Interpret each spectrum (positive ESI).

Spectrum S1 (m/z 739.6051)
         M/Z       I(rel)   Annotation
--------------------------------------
     703.579          999
     721.590          723 C42H82NaO7+ (H2O lost)
     455.141          287
     722.624          248
     679.532          188
     681.531          182 C38H74NaO8+ (C4H10 lost)
     680.530          175
     665.500          131
     641.647          117
     728.459          112
     730.746          106
     683.502           99
     457.318           92
     707.739           86
     609.525           73
     549.339           72
     459.326           72 C23H48NaO7+
     695.555           70
     704.489           66
     399.316           62
     355.001           59
     651.428           58
     525.538           58
     615.592           57  C38H79O5+
     663.400           53
     433.400           52 C27H54NaO2+
     720.554           51
     606.762           51
     619.528           50
     513.502           46 C34H66NaO+
     473.194           46
     536.593           45
     369.238           44
     467.023           43
     483.395           43
     556.650           43
Interpretation: Likely the lipid MG 18:0 (C21H42O4, [2M+Na]+). Another ion of the same compound would help confirm this. Confidence 0.70. Eluted at 33.1 min.

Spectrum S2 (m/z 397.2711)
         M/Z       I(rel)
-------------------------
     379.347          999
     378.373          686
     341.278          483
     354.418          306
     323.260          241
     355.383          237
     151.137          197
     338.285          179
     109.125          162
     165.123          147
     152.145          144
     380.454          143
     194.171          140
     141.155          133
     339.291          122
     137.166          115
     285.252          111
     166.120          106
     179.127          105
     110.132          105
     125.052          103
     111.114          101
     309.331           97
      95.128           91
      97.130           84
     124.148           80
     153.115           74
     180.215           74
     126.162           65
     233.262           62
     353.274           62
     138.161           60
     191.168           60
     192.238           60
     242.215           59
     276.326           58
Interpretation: The ion is C21H42KO4+. Another ion of the same compound would help confirm this. Eluted at 33.1 min.

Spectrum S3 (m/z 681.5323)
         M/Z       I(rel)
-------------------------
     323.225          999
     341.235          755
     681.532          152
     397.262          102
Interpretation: Formula candidates: C37H79O6P2+ 0.53; C39H74N2O5P+ 0.16. If right, neutral C37H78O6P2, [M+H]+. Under C37H79O6P2+: fragment formulas: 397.262 C19H43O4P2+, 341.235 C16H39O3P2+. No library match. Eluted at 33.2 min.

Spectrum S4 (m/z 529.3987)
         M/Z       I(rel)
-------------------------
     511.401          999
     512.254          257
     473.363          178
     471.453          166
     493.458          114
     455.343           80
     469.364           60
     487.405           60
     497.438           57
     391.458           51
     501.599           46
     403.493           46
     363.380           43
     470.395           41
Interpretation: Tentative composition C32H53N2O4+. This scan alone may not settle the call. Eluted at 33.2 min.

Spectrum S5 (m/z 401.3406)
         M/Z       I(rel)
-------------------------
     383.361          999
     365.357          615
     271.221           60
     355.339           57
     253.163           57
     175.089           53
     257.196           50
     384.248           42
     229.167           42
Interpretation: The ion is C27H45O2+. This scan alone may not settle the call. Much of the strong signal is not assigned to this ion. Eluted at 33.3 min.

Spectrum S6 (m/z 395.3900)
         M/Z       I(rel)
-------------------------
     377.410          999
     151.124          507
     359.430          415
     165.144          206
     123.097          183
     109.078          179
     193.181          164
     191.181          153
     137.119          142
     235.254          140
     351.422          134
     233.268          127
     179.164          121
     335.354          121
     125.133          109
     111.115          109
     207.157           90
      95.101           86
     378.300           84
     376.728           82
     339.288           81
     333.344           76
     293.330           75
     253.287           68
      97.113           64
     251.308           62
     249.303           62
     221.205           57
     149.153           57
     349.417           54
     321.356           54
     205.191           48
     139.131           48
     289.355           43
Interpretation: The ion is C26H51O2+. This scan alone may not settle the call. Much of the strong signal is not assigned to this ion. Eluted at 33.6 min.

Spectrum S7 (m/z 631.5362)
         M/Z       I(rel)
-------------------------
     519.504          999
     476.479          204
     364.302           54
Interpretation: Reads as inorganic or metal-containing ion. Confidence 0.80. Eluted at 33.7 min.

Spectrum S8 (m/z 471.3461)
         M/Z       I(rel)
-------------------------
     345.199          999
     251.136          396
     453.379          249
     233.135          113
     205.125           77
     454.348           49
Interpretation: Tentative composition C30H47O4+. This scan alone may not settle the call. Much of the strong signal is not assigned to this ion. Eluted at 33.7 min.

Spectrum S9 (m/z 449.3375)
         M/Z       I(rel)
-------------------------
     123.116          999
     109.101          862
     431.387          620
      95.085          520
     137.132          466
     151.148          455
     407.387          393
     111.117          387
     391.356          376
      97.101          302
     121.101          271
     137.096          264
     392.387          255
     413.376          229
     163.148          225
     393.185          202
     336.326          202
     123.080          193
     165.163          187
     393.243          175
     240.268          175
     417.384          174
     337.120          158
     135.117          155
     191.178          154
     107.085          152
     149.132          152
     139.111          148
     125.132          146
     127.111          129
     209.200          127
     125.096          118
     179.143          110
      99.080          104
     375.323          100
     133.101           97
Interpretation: Low-mass fragments fit 163.148 C12H19+, 151.148 C11H19+, 137.132 C10H17+, 135.117 C10H15+, 133.101 C10H13+, 125.132 C9H17+, 123.116 C9H15+, 121.101 C9H13+, 111.117 C8H15+, 109.101 C8H13+, 107.085 C8H11+, 97.101 C7H13+, 95.085 C7H11+. Formula: undetermined. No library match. Eluted at 33.7 min.

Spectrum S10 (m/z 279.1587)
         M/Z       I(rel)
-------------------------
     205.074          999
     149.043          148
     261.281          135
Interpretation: The ion is C16H23O4+. This scan alone may not settle the call. Much of the strong signal is not assigned to this ion. Eluted at 33.8 min.

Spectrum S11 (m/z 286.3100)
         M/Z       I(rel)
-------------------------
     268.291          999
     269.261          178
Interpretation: The ion is C18H40NO+. This scan alone may not settle the call. Eluted at 33.9 min.

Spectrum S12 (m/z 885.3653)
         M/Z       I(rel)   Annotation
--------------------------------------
     119.085          999     C9H11+
     689.240          581
     649.208          406
     767.287          396
     807.318          390 C47H53O8P2+ (C6H6 lost)
     729.270          175 C41H47O8P2+
     571.162          173
     885.363          161 C53H59O8P2+ (precursor)
      91.054          147      C7H7+
     377.054          107
     495.131           91
     611.192           81
     455.100           69
     531.131           43
Interpretation: Likely formula C53H58O8P2 ([M+H]+, ion C53H59O8P2+). Confidence 0.74. Eluted at 33.9 min.
Chance of each structure for C53H58O8P2 [M+H]+: CC(C)(c1ccccc1)c1ccc(OP2(=O)OCC3(CO2)COP(=O)(Oc2ccc(C(C)(C)c4ccccc4)cc2C(C)(C)c2ccccc2)OC3)c(C(C)(C)c2ccccc2)c1, p=0.54; something else, p=0.46

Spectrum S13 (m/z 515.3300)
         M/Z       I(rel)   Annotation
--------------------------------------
     403.202          999 C23H32O4P+
     459.264          832 C27H40O4P+ (C4H8 lost)
     515.327          215 C31H48O4P+ (precursor)
     227.200          103
     347.140           95 C19H24O4P+
Interpretation: Likely formula C31H47O4P ([M+H]+, ion C31H48O4P+). Confidence 0.85. Eluted at 34.0 min.

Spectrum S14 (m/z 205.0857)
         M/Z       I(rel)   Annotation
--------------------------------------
     135.116          999
     135.080          961 C9H11O+ (C3H2O2 lost)
     149.132          894
     121.101          874 C9H13+ (C3O3 lost)
     205.087          742 C12H13O3+ (precursor)
     177.126          632
     163.111          559
     149.096          554 C10H13O+ (C2O2 lost)
     107.085          550 C8H11+ (C4H2O3 lost)
     177.090          494 C11H13O2+ (CO lost)
     109.101          465
     159.116          445
     149.059          424 C9H9O2+ (C3H4O lost)
     163.148          335
     187.111          321
      93.070          286      C7H9+
     107.049          285 C7H7O+ (C5H6O2 lost)
     145.101          276
     159.079          192 C11H11O+ (CH2O2 lost)
     123.116          187
     121.065          178 C8H9O+ (C4H4O2 lost)
     187.147          166
      95.086          166
     163.075          148 C10H11O2+ (C2H2O lost)
     147.080          143 C10H11O+ (C2H2O2 lost)
     131.085          138 C10H11+ (C2H2O3 lost)
     162.102          132
     187.076          131 C12H11O2+ (H2O lost)
     161.094          106
     162.127          106
     147.115           97
     133.100           94 C10H13+ (C2O3 lost)
     135.043           80 C8H7O2+ (C4H6O lost)
     177.055           80 C10H9O3+ (C2H4 lost)
     119.084           69
     106.890           66
Interpretation: The ion is C12H13O3+. Confidence 0.94. Eluted at 34.0 min.

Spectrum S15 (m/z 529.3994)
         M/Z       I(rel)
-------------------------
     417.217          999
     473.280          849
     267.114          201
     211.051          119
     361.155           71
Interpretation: The ion is C32H53N2O4+. Another ion of the same compound would help confirm this. Much of the strong signal is not assigned to this ion. Eluted at 34.2 min.

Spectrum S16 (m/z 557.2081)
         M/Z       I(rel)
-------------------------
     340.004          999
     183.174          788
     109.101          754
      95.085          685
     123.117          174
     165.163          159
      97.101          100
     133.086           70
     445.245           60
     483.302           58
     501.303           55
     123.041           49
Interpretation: Low-mass fragments fit 165.163 C12H21+, 123.117 C9H15+, 109.101 C8H13+, 97.101 C7H13+, 95.085 C7H11+. Formula: undetermined. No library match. Eluted at 34.3 min.

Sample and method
Species: Homo sapiens
Mass spectrometer: LTQ Orbitrap Velos
Study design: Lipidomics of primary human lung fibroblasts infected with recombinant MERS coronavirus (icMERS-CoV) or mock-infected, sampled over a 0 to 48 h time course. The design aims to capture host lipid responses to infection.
This injection: time: 48 h; treatment: mock infection (control); material: primary lung fibroblasts; method: lipidomics LC-MS/MS, HSST3 column, positive mode
Title: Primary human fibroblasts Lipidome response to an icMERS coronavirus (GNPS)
